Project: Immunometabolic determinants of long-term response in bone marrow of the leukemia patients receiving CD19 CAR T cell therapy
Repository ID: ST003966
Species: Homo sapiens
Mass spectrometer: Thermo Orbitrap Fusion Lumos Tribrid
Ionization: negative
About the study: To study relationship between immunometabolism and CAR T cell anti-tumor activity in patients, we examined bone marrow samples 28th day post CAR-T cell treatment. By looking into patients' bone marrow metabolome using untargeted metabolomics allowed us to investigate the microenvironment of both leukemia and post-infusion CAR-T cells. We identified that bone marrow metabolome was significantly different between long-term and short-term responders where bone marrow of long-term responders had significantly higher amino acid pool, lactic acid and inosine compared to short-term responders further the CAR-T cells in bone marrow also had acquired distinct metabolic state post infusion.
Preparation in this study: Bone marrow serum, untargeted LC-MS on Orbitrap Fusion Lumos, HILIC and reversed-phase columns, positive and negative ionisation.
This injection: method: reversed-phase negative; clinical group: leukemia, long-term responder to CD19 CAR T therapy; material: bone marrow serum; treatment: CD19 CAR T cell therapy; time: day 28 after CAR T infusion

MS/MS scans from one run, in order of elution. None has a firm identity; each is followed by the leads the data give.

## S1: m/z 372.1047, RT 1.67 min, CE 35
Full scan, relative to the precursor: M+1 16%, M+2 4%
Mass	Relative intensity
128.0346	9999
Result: Candidate ion formulas, none certain: C14H18N3O9- (score 0.92, explains 59%). Top candidate: [M-H]- of C14H19N3O9. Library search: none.

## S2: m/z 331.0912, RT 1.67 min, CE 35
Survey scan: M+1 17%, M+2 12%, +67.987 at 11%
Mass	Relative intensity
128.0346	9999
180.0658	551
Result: Candidate ion formulas, none certain: C14H14F3N2O4- (score 0.34, explains 65%). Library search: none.

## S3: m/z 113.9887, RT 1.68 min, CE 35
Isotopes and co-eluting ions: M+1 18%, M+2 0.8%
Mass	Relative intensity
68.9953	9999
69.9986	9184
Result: Likely Trifluoroacetic acid, O=C(O)C(F)(F)F (C2HF3O2, [M-H]-). Class: Carboxylic acids and derivatives. What was isolated is the M+1 isotope of that ion.

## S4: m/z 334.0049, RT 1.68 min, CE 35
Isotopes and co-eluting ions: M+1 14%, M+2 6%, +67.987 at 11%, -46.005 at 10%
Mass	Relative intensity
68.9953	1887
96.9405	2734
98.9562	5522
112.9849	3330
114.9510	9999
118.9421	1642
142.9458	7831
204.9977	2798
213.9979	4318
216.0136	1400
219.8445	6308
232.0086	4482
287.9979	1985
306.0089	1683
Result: Neutral losses: CO to 306.0089, CH2O2 to 287.9979. No formula scored well. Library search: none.

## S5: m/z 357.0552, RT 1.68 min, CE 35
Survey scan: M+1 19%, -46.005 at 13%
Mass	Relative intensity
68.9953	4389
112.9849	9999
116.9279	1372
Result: Likely inorganic or metal-containing ion.

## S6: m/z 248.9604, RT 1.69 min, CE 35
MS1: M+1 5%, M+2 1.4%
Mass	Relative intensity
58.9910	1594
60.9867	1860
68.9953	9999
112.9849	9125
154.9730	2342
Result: Tentative composition C4F6NaO4-. This ion alone may not settle the call.
Annotated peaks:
  68.9953 CF3-
  112.9849 C2F3O2-
  154.9730 C2F4NaO2-

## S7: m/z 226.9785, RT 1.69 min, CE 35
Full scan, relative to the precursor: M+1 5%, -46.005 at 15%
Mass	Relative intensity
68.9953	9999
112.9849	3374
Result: Tentative composition C4HF6O4-.
Annotated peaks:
  68.9953 CF3-
  112.9849 C2F3O2-

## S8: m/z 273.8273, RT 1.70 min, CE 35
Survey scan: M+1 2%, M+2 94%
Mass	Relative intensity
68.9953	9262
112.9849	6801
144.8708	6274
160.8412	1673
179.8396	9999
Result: Likely inorganic or metal-containing ion.

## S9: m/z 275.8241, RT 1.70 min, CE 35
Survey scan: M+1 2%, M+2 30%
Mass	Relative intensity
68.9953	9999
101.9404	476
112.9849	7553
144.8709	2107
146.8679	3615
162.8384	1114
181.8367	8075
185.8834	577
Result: Likely inorganic or metal-containing ion.

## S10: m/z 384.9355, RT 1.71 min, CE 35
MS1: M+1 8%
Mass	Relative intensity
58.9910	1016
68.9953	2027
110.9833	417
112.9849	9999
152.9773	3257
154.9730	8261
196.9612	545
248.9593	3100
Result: Likely inorganic or metal-containing ion.

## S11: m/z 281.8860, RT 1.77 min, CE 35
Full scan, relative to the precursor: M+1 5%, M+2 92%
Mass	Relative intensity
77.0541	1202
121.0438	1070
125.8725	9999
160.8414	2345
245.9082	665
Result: Likely inorganic or metal-containing ion.

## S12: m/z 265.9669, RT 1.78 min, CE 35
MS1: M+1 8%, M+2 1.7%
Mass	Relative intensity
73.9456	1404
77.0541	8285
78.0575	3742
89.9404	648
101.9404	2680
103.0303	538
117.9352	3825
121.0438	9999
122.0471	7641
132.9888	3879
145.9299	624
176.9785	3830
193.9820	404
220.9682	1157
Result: Likely inorganic or metal-containing ion.

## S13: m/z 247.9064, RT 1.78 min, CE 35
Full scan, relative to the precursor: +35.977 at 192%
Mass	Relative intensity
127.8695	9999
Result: Likely inorganic or metal-containing ion. A better scan would help confirm this.

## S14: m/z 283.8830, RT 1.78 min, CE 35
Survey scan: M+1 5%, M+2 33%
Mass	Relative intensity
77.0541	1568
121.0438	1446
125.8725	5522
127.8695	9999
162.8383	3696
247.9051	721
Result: Likely inorganic or metal-containing ion.

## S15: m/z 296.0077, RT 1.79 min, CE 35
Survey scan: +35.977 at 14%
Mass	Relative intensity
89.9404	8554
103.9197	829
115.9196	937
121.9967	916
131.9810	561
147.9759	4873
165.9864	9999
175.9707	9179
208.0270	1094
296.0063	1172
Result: Likely inorganic or metal-containing ion.

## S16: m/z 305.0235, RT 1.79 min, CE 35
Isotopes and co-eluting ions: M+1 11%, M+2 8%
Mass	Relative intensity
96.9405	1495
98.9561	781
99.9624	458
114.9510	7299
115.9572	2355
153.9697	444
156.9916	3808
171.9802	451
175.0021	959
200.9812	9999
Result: Likely inorganic or metal-containing ion.

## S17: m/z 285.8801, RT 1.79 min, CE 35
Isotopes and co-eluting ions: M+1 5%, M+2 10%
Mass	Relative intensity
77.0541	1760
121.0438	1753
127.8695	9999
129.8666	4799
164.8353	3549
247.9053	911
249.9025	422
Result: Likely inorganic or metal-containing ion.

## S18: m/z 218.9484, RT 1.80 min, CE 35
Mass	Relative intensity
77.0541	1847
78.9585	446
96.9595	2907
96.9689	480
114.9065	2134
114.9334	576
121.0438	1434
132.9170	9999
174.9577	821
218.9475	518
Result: Likely inorganic or metal-containing ion.

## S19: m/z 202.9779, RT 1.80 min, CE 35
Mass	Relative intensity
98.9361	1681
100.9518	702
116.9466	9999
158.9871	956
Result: Likely inorganic or metal-containing ion.

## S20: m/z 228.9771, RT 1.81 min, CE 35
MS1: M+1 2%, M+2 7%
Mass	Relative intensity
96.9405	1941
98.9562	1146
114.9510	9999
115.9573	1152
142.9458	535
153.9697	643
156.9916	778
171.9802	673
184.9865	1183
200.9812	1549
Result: Likely inorganic or metal-containing ion.

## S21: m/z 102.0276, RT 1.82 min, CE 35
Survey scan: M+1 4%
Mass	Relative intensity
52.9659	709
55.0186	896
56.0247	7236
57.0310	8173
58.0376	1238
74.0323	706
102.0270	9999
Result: Neutral losses: CO2 to 58.0376. No formula scored well. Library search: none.

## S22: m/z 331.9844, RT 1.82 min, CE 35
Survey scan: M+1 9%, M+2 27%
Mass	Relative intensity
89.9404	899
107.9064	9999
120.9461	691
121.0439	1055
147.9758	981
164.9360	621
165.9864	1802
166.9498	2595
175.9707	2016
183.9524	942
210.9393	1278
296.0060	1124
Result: Likely inorganic or metal-containing ion.

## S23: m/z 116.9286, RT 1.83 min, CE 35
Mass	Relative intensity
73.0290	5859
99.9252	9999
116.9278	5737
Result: Likely inorganic or metal-containing ion. A better scan would help confirm this.

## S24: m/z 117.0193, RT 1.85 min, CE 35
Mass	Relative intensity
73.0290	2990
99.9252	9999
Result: [M-H]- of C4H6O4; best candidate, uncertain: Succinic acid, O=C(O)CCC(=O)O. Much of the strong signal is not assigned to this ion. The spectrum may be mixed.

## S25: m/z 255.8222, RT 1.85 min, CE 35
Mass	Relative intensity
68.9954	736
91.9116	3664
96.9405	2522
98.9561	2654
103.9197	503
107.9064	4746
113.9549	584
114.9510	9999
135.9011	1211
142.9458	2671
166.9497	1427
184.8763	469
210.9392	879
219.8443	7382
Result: Likely inorganic or metal-containing ion.

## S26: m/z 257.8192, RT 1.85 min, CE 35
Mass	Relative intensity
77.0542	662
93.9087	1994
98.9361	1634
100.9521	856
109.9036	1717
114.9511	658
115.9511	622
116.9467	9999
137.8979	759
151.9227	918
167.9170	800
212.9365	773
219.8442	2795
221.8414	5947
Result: Likely inorganic or metal-containing ion.

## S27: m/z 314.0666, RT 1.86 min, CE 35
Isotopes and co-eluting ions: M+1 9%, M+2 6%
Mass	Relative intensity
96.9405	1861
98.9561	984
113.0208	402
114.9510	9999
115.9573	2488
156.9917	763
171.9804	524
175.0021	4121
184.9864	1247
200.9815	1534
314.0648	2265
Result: Likely inorganic or metal-containing ion.

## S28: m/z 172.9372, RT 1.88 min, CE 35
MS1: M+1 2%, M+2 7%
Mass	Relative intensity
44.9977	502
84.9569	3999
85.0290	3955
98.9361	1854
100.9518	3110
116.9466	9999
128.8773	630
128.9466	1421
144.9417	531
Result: Likely inorganic or metal-containing ion. A better scan would help confirm this.

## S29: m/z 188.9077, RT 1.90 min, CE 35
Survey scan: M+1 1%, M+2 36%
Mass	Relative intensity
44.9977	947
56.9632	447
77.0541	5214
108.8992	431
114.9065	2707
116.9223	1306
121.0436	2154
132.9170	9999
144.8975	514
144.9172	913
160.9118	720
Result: Likely inorganic or metal-containing ion.
